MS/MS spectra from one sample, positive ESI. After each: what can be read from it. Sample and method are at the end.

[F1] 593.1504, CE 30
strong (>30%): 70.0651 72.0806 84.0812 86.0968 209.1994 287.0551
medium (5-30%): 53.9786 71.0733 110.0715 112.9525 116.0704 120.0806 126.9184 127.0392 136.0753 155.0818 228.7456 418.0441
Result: Fragments with one fitting formula: 155.0818 C7H11N2O2+, 127.0392 C6H7O3+, 120.0806 C8H10N+, 116.0704 C5H10NO2+, 110.0715 C5H8N3+, 86.0968 C5H12N+, 84.0812 C5H10N+, 72.0806 C4H10N+, 70.0651 C4H8N+. Commonly read as 120.0806 (phenylalanine immonium), 110.0715 (histidine immonium), 86.0968 (leucine or isoleucine immonium), though other structures fit. Formula: undetermined. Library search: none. Observed at 593 s.

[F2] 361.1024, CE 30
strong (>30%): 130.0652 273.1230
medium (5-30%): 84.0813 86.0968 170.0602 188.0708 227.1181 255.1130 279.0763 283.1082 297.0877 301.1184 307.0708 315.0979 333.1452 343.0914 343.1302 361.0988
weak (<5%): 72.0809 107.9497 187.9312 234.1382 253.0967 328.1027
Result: Mass differences fit H2O to 343.0914, CH2O2 to 315.0979, 3 H2O to 307.0708. Ranked ion formulas (unconfirmed): C17H17N2O7+ 0.75. The first would be C17H16N2O7 as [M+H]+. Assuming C17H17N2O7+: fragment formulas: 315.0979 C16H15N2O5+, 307.0708 C17H11N2O4+, 297.0877 C16H13N2O4+, 283.1082 C16H15N2O3+, 279.0763 C16H11N2O3+, 273.1230 C15H17N2O3+, 255.1130 C15H15N2O2+, 227.1181 C14H15N2O+, 188.0708 C11H10NO2+, 170.0602 C11H8NO+, 130.0652 C9H8N+, 84.0813 C5H10N+, 72.0809 C4H10N+. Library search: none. Observed at 593 s.

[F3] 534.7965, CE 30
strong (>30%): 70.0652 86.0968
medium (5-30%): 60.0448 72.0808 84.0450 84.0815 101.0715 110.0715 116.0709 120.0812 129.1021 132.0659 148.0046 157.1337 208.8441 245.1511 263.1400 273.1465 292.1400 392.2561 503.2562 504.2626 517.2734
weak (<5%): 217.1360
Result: Fragments with one fitting formula: 157.1337 C8H17N2O+, 132.0659 C5H10NO3+, 129.1021 C6H13N2O+, 120.0812 C8H10N+, 116.0709 C5H10NO2+, 110.0715 C5H8N3+, 101.0715 C4H9N2O+, 86.0968 C5H12N+, 84.0450 C4H6NO+, 72.0808 C4H10N+, 70.0652 C4H8N+, 60.0448 C2H6NO+. Commonly read as 120.0812 (phenylalanine immonium), 110.0715 (histidine immonium), 86.0968 (leucine or isoleucine immonium), though other structures fit. Formula: undetermined. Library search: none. The spectrum may be mixed. Observed at 593 s.

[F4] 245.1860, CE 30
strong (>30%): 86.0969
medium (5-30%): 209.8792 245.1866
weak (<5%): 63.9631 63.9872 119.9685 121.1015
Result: Likely formula C12H24N2O3 ([M+H]+, ion C12H25N2O3+). Confidence 0.74. Observed at 594 s.
Structure candidates for C12H24N2O3 [M+H]+, most likely first: Leucylleucine, CC(C)CC(N)C(=O)NC(CC(C)C)C(=O)O 0.30 | H-Leu-Ile-OH, CCC(C)C(NC(=O)C(N)CC(C)C)C(=O)O 0.05 | 2-[[(2S,3S)-2-amino-3-methylpentanoyl]amino]hexanoic acid, CCCCC(NC(=O)C(N)C(C)CC)C(=O)O 0.05 | H-Ile-Leu-OH, CCC(C)C(N)C(=O)NC(CC(C)C)C(=O)O 0.03 | something else 0.57
Assigned peaks: 86.0969: C5H12N+ | 121.1015: C9H13+ | 245.1866: precursor

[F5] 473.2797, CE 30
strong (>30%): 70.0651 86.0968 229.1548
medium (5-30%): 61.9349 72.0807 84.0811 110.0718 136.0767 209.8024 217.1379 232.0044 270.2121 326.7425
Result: Fragments with one fitting formula: 110.0718 C5H8N3+, 86.0968 C5H12N+, 84.0811 C5H10N+, 72.0807 C4H10N+, 70.0651 C4H8N+. Commonly read as 86.0968 (leucine or isoleucine immonium), 84.0811 (lysine or pipecolate immonium), 70.0651 (proline immonium), though other structures fit. Ranked ion formulas (unconfirmed): C22H41N4O5S+ 0.08. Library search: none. Observed at 596 s.

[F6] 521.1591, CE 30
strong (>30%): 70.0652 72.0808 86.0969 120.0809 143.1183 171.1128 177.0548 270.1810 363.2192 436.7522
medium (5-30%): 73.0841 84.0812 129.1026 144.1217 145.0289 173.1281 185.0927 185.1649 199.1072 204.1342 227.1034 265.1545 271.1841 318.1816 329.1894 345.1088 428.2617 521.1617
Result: Likely formula C24H28N2O9S ([M+H]+, ion C24H29N2O9S+). This scan alone may not settle the call. Confidence 0.92. The spectrum may be mixed. Observed at 597 s.
Structure candidates for C24H28N2O9S [M+H]+, most likely first: COc1cc(C=CC(=O)NCCCCNC(=O)C=Cc2ccc(OS(=O)(=O)O)c(OC)c2)ccc1O (in silico) 0.13 | something else 0.87
Assigned peaks: 70.0652: C4H8N+ | 72.0808: C4H10N+ | 84.0812: C5H10N+ | 86.0969: C5H12N+ | 120.0809: C8H10N+ | 129.1026: C6H13N2O+ | 143.1183: C7H15N2O+ | 145.0289: C9H5O2+ | 171.1128: C8H15N2O2+ | 173.1281: C8H17N2O2+ | 177.0548: C10H9O3+ | 185.0927: C8H13N2O3+ | 185.1649: C10H21N2O+ | 199.1072: C9H15N2O3+ | 227.1034: C10H15N2O4+ | 265.1545: C14H21N2O3+ | 345.1088: C17H17N2O6+ | 521.1617: precursor

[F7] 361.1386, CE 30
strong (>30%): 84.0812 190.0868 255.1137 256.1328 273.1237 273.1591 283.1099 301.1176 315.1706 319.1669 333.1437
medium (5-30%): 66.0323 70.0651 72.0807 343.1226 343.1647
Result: Mass differences fit CO to 333.1437, C2H4O2 to 301.1176. Fragments with one fitting formula: 84.0812 C5H10N+, 72.0807 C4H10N+, 70.0651 C4H8N+. Commonly read as 84.0812 (lysine or pipecolate immonium), 70.0651 (proline immonium), though other structures fit. Formula: undetermined. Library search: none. Observed at 597 s.

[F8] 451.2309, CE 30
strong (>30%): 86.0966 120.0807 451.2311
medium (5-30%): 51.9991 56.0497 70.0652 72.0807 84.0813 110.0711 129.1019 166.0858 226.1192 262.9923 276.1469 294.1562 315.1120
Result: Fragments with one fitting formula: 120.0807 C8H10N+, 110.0711 C5H8N3+, 86.0966 C5H12N+, 84.0813 C5H10N+, 72.0807 C4H10N+, 70.0652 C4H8N+, 56.0497 C3H6N+. Commonly read as 120.0807 (phenylalanine immonium), 110.0711 (histidine immonium), 86.0966 (leucine or isoleucine immonium), though other structures fit. Formula: undetermined. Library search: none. The spectrum may be mixed. Observed at 598 s.

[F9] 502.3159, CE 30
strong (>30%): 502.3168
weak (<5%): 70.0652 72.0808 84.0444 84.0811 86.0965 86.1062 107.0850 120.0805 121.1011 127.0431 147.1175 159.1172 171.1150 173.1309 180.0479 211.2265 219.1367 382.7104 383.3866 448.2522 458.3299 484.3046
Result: Ion formula probably C29H44NO6+. This scan alone may not settle the call. Confidence 0.81. Observed at 598 s.
Assigned peaks: 70.0652: C4H8N+ | 72.0808: C4H10N+ | 84.0444: C4H6NO+ | 84.0811: C5H10N+ | 86.0965: C5H12N+ | 107.0850: C8H11+ | 120.0805: C8H10N+ | 121.1011: C9H13+ | 147.1175: C11H15+ | 159.1172: C12H15+ | 484.3046: C29H42NO5+ (loss of H2O) | 502.3168: precursor

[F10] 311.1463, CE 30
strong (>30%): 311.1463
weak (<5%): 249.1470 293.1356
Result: Ion formula probably C14H24NaO6+. This scan alone may not settle the call. Confidence 0.86. Observed at 599 s.
Assigned peaks: 249.1470: C13H22NaO3+ (loss of CH2O3) | 293.1356: C14H22NaO5+ (loss of H2O) | 311.1463: precursor

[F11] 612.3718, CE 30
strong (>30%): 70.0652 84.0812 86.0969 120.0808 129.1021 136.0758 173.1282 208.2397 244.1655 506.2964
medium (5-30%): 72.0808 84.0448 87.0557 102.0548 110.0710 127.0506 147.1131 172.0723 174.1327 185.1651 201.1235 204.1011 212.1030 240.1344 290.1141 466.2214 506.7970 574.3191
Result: Fragments with one fitting formula: 173.1282 C8H17N2O2+, 147.1131 C6H15N2O2+, 136.0758 C8H10NO+, 129.1021 C6H13N2O+, 127.0506 C5H7N2O2+, 120.0808 C8H10N+, 110.0710 C5H8N3+, 102.0548 C4H8NO2+, 87.0557 C3H7N2O+, 86.0969 C5H12N+, 84.0812 C5H10N+, 84.0448 C4H6NO+, 72.0808 C4H10N+, 70.0652 C4H8N+. Commonly read as 136.0758 (tyrosine immonium), 120.0808 (phenylalanine immonium), 86.0969 (leucine or isoleucine immonium), though other structures fit. Formula: undetermined. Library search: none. The spectrum may be mixed. Observed at 601 s.

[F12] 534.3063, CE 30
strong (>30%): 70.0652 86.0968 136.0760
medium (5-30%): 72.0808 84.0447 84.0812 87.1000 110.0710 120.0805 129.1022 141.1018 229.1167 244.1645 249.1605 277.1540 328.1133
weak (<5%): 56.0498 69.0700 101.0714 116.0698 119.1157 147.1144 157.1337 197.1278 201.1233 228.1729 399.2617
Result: Fragments with one fitting formula: 136.0760 C8H10NO+, 129.1022 C6H13N2O+, 120.0805 C8H10N+, 110.0710 C5H8N3+, 86.0968 C5H12N+, 84.0812 C5H10N+, 84.0447 C4H6NO+, 72.0808 C4H10N+, 70.0652 C4H8N+. Commonly read as 136.0760 (tyrosine immonium), 86.0968 (leucine or isoleucine immonium), 84.0812 (lysine or pipecolate immonium), though other structures fit. Formula: undetermined. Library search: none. The spectrum may be mixed. Observed at 603 s.

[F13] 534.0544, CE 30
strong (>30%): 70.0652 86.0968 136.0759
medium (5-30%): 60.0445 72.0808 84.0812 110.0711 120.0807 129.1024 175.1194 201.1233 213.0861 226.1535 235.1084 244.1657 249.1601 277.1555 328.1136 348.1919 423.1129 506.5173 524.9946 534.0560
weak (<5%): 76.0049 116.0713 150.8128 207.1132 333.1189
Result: Fragments with one fitting formula: 136.0759 C8H10NO+, 129.1024 C6H13N2O+, 120.0807 C8H10N+, 110.0711 C5H8N3+, 86.0968 C5H12N+, 84.0812 C5H10N+, 72.0808 C4H10N+, 70.0652 C4H8N+, 60.0445 C2H6NO+. Commonly read as 136.0759 (tyrosine immonium), 110.0711 (histidine immonium), 86.0968 (leucine or isoleucine immonium), though other structures fit. Formula: undetermined. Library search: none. The spectrum may be mixed. Observed at 603 s.

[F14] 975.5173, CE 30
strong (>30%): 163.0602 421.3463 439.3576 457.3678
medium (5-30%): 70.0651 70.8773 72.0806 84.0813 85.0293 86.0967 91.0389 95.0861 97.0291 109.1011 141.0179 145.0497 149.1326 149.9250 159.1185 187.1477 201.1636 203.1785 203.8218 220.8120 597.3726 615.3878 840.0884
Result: Fragments with one fitting formula: 163.0602 C6H11O5+, 149.1326 C11H17+, 145.0497 C6H9O4+, 109.1011 C8H13+, 97.0291 C5H5O2+, 95.0861 C7H11+, 91.0389 C3H7O3+, 86.0967 C5H12N+, 84.0813 C5H10N+, 72.0806 C4H10N+, 70.0651 C4H8N+. Commonly read as 163.0602 (hexose oxonium), 86.0967 (leucine or isoleucine immonium), 70.0651 (proline immonium), though other structures fit. Formula: undetermined. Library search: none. Observed at 603 s.

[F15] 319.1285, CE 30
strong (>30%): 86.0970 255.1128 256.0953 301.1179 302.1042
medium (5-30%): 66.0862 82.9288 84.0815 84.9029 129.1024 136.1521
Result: Ion formula probably C16H19N2O5+. Confidence 0.78. Observed at 604 s.
Assigned peaks: 84.0815: C5H10N+ | 86.0970: C5H12N+ | 129.1024: C6H13N2O+ | 255.1128: C15H15N2O2+ (loss of CH2O2 + H2O) | 301.1179: C16H17N2O4+ (loss of H2O)

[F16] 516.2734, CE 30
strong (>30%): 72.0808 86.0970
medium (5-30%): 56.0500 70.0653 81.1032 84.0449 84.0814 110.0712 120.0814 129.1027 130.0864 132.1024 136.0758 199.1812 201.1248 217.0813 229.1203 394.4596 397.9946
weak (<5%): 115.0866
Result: Fragments with one fitting formula: 136.0758 C8H10NO+, 132.1024 C6H14NO2+, 130.0864 C6H12NO2+, 129.1027 C6H13N2O+, 120.0814 C8H10N+, 110.0712 C5H8N3+, 86.0970 C5H12N+, 84.0814 C5H10N+, 84.0449 C4H6NO+, 72.0808 C4H10N+, 70.0653 C4H8N+, 56.0500 C3H6N+. Commonly read as 110.0712 (histidine immonium), 86.0970 (leucine or isoleucine immonium), 84.0814 (lysine or pipecolate immonium), though other structures fit. Ranked ion formulas (unconfirmed): C24H42N3O7S+ 0.29. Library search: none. The spectrum may be mixed. Observed at 605 s.

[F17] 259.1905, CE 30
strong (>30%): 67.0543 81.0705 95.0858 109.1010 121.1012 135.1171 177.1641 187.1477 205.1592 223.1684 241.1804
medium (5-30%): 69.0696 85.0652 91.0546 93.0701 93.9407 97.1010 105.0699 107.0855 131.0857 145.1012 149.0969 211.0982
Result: Likely formula C14H26O4 ([M+H]+, ion C14H27O4+). Confidence 0.88. Observed at 606 s.
Assigned peaks: 67.0543: C5H7+ | 69.0696: C5H9+ | 81.0705: C6H9+ | 85.0652: C5H9O+ | 91.0546: C7H7+ | 93.0701: C7H9+ | 95.0858: C7H11+ | 97.1010: C7H13+ | 105.0699: C8H9+ | 107.0855: C8H11+ | 109.1010: C8H13+ | 121.1012: C9H13+ | 131.0857: C10H11+ | 135.1171: C10H15+ | 145.1012: C11H13+ | 177.1641: C13H21+ (loss of CH6O4) | 187.1477: C14H19+ (loss of H8O4) | 205.1592: C14H21O+ (loss of 3 H2O) | 241.1804: C14H25O3+ (loss of H2O)

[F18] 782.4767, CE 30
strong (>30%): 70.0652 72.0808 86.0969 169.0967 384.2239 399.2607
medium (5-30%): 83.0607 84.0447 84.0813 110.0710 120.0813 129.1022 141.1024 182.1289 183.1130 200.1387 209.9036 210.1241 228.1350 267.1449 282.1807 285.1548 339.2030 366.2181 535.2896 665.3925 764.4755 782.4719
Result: Fragments with one fitting formula: 141.1024 C7H13N2O+, 129.1022 C6H13N2O+, 120.0813 C8H10N+, 110.0710 C5H8N3+, 86.0969 C5H12N+, 84.0813 C5H10N+, 84.0447 C4H6NO+, 83.0607 C4H7N2+, 72.0808 C4H10N+, 70.0652 C4H8N+. Commonly read as 86.0969 (leucine or isoleucine immonium), 84.0813 (lysine or pipecolate immonium), 84.0447 (glutamate or glutamine fragment), though other structures fit. Formula: undetermined. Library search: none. Observed at 606 s.

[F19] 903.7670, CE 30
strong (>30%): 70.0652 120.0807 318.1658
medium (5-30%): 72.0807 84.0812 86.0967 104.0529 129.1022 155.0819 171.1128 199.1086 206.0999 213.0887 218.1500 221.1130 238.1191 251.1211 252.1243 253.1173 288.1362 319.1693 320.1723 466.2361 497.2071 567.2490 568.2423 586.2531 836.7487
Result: Fragments with one fitting formula: 171.1128 C8H15N2O2+, 155.0819 C7H11N2O2+, 129.1022 C6H13N2O+, 120.0807 C8H10N+, 86.0967 C5H12N+, 84.0812 C5H10N+, 72.0807 C4H10N+, 70.0652 C4H8N+. Commonly read as 120.0807 (phenylalanine immonium), 84.0812 (lysine or pipecolate immonium), 70.0652 (proline immonium), though other structures fit. Formula: undetermined. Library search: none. The spectrum may be mixed. Observed at 609 s.

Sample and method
Instrument: Thermo Q Exactive Orbitrap
Run type: pooled QC
Sample: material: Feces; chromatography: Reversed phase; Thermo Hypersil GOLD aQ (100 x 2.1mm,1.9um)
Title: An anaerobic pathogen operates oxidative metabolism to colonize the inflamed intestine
